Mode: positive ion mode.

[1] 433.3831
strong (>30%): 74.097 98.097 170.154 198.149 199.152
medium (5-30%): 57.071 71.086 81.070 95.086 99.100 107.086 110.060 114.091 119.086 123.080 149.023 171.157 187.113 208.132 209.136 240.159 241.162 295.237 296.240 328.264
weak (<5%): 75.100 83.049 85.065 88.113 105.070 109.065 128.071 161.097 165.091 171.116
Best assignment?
Small ions: 149.023 C8H5O3+, 119.086 C9H11+, 114.091 C6H12NO+, 110.060 C6H8NO+, 107.086 C8H11+, 98.097 C6H12N+, 95.086 C7H11+, 81.070 C6H9+, 74.097 C4H12N+, 71.086 C5H11+. Retention time: 405 s.

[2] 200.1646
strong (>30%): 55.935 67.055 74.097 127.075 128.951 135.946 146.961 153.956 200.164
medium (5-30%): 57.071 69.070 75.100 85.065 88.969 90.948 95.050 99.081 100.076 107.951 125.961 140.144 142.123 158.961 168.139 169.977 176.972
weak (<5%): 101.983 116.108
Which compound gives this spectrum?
Best ion formula, uncertain: C11H22NO2+. This spectrum alone may not be enough to confirm it. Retention time: 320 s.

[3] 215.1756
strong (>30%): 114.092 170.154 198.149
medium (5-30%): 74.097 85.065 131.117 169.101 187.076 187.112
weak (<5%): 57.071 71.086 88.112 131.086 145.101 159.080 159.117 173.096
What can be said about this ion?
Likely formula C11H22N2O2 ([M+H]+, ion C11H23N2O2+). Confidence 0.89. Retention time: 343 s.
Fragment ions: 198.149 C11H20NO2+ (NH3 lost); 170.154 C10H20NO+ (CH3NO lost); 131.117 C6H15N2O+ (C5H8O lost); 114.092 C6H12NO+; 88.112 C5H14N+; 85.065 C5H9O+; 74.097 C4H12N+; 71.086 C5H11+; 57.071 C4H9+

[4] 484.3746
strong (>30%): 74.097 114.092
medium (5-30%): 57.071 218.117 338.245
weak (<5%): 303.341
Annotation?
Tentative formulas, best first: C26H50N3O5+ (score 0.65, explains 66%). Top candidate: [M+H]+ of C26H49N3O5. If C26H50N3O5+: fragment formulas: 338.245 C18H32N3O3+, 114.092 C6H12NO+, 74.097 C4H12N+, 57.071 C4H9+. Retention time: 451 s.

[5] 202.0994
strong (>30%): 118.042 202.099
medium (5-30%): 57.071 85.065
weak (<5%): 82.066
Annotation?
Small ions: 85.065 C5H9O+, 57.071 C4H9+. Retention time: 529 s.

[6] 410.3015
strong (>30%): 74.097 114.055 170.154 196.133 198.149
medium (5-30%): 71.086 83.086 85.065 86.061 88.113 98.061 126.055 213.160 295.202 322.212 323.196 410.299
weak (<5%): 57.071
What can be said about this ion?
Best ion formula, uncertain: C22H40N3O4+. Confidence 0.78. Retention time: 409 s.
Fragment ions: 410.299 C22H40N3O4+ (precursor); 322.212 C17H28N3O3+ (C5H12O lost); 295.202 C16H27N2O3+; 213.160 C11H21N2O2+; 198.149 C11H20NO2+; 196.133 C11H18NO2+; 170.154 C10H20NO+; 126.055 C6H8NO2+; 114.055 C5H8NO2+; 98.061 C5H8NO+; 88.113 C5H14N+; 86.061 C4H8NO+; 85.065 C5H9O+; 83.086 C6H11+; 74.097 C4H12N+; 71.086 C5H11+; 57.071 C4H9+

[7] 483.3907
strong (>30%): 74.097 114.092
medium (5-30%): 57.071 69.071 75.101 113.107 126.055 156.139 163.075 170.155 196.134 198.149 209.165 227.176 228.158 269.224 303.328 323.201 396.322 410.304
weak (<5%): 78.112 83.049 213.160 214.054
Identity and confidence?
Likely formula C26H50N4O4 ([M+H]+, ion C26H51N4O4+). A better scan would help confirm this. Confidence 0.91. Retention time: 349 s.
Fragment ions: 269.224 C15H29N2O2+; 227.176 C12H23N2O2+; 213.160 C11H21N2O2+; 209.165 C12H21N2O+; 198.149 C11H20NO2+; 196.134 C11H18NO2+; 170.155 C10H20NO+; 163.075 C10H11O2+; 156.139 C9H18NO+; 126.055 C6H8NO2+; 114.092 C6H12NO+; 113.107 C6H13N2+; 83.049 C5H7O+; 74.097 C4H12N+; 69.071 C5H9+; 57.071 C4H9+

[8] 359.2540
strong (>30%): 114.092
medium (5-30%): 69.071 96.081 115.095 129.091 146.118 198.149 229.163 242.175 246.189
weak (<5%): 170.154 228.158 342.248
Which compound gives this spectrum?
Likely formula C18H34N2O5 ([M+H]+, ion C18H35N2O5+). Confidence 0.81. Retention time: 318 s.
Fragment ions: 242.175 C13H24NO3+; 198.149 C11H20NO2+; 170.154 C10H20NO+; 146.118 C7H16NO2+; 129.091 C7H13O2+; 114.092 C6H12NO+; 96.081 C6H10N+; 69.071 C5H9+

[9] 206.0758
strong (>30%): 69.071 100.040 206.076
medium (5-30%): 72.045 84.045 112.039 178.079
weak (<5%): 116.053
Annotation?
Small ions: 100.040 C4H6NO2+. Retention time: 316 s.

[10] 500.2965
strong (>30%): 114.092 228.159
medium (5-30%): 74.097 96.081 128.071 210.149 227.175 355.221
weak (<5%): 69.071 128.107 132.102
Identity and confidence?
Small ions: 128.071 C6H10NO2+, 114.092 C6H12NO+, 96.081 C6H10N+, 74.097 C4H12N+. Tentative formulas, best first: C24H42N3O8+ (score 0.27, explains 87%). Retention time: 260 s.

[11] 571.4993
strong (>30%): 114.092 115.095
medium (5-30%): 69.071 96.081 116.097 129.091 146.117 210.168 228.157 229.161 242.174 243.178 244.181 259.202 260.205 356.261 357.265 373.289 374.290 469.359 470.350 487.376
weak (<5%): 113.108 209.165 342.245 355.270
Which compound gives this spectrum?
Small ions: 129.091 C7H13O2+, 114.092 C6H12NO+, 96.081 C6H10N+, 69.071 C5H9+. Retention time: 386 s.

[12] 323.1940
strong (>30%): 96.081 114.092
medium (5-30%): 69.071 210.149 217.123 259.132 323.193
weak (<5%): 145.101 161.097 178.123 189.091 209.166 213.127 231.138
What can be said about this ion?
Likely formula C15H28N2O4 ([M+Na]+, ion C15H28N2NaO4+). This ion alone may not settle the call. Confidence 0.90. Retention time: 277 s.
Fragment ions: 323.193 C15H28N2NaO4+ (precursor); 231.138 C15H19O2+ (H9N2NaO2 lost); 217.123 C14H17O2+; 210.149 C12H20NO2+; 209.166 C12H21N2O+; 189.091 C12H13O2+; 178.123 C11H16NO+; 161.097 C11H13O+; 145.101 C11H13+; 114.092 C6H12NO+; 96.081 C6H10N+; 69.071 C5H9+

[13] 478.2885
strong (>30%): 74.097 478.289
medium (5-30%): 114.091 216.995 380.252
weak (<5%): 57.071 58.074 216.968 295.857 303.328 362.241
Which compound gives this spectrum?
Small ions: 114.091 C6H12NO+, 74.097 C4H12N+. Retention time: 345 s.

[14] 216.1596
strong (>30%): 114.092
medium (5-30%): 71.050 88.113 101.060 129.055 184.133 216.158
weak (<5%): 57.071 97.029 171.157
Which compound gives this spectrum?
[M+H]+ of C11H21NO3; a weak lead is 6-(pentanoylamino)hexanoic acid, CCCCC(=O)NCCCCCC(=O)O or something close to it. Likely class: Fatty Acyls. Confidence 0.55. Retention time: 276 s.
Candidates for C11H21NO3 [M+H]+, with the chance of each: 6-(3-methylbutanoylamino)hexanoic acid, CC(C)CC(=O)NCCCCCC(=O)O, p=7%; 6-(pentanoylamino)hexanoic acid, CCCCC(=O)NCCCCCC(=O)O, p=5%; 4-methyl-5-(2-methylbutanoylamino)pentanoic acid, CCC(C)C(=O)NCC(C)CCC(=O)O, p=3%; not listed, p=85%
Fragment ions: 216.158 C11H22NO3+ (precursor); 184.133 C10H18NO2+ (CH4O lost); 129.055 C6H9O3+ (C5H13N lost); 114.092 C6H12NO+; 101.060 C5H9O2+; 97.029 C5H5O2+; 88.113 C5H14N+; 71.050 C4H7O+; 57.071 C4H9+

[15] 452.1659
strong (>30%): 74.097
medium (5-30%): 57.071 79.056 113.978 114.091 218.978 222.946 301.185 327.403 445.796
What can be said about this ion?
Small ions: 114.091 C6H12NO+, 74.097 C4H12N+, 57.071 C4H9+. Retention time: 557 s.

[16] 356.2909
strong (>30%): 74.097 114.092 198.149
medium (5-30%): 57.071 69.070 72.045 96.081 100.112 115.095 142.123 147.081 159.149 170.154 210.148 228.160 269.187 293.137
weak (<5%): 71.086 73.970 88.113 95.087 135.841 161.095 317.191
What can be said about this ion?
Best ion formula, uncertain: C19H38N3O3+. Confidence 0.58. Retention time: 328 s.
Fragment ions: 269.187 C14H25N2O3+ (C5H13N lost); 228.160 C12H22NO3+; 198.149 C11H20NO2+; 170.154 C10H20NO+; 159.149 C8H19N2O+; 147.081 C10H11O+; 142.123 C8H16NO+; 114.092 C6H12NO+; 100.112 C6H14N+; 96.081 C6H10N+; 95.087 C7H11+; 88.113 C5H14N+; 74.097 C4H12N+; 72.045 C3H6NO+; 71.086 C5H11+; 69.070 C5H9+; 57.071 C4H9+

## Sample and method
Source given for the study: environmental samples
Instrument: Q Exactive HF
Study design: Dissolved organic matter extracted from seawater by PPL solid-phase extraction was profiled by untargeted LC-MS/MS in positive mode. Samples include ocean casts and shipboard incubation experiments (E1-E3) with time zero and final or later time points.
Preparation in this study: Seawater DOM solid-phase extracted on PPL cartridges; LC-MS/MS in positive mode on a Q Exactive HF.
Extract: PPL solid-phase extraction
Method: LC-MS/MS positive mode, Q Exactive HF
Setting: incubation experiment E1
Material: seawater dissolved organic matter
Title: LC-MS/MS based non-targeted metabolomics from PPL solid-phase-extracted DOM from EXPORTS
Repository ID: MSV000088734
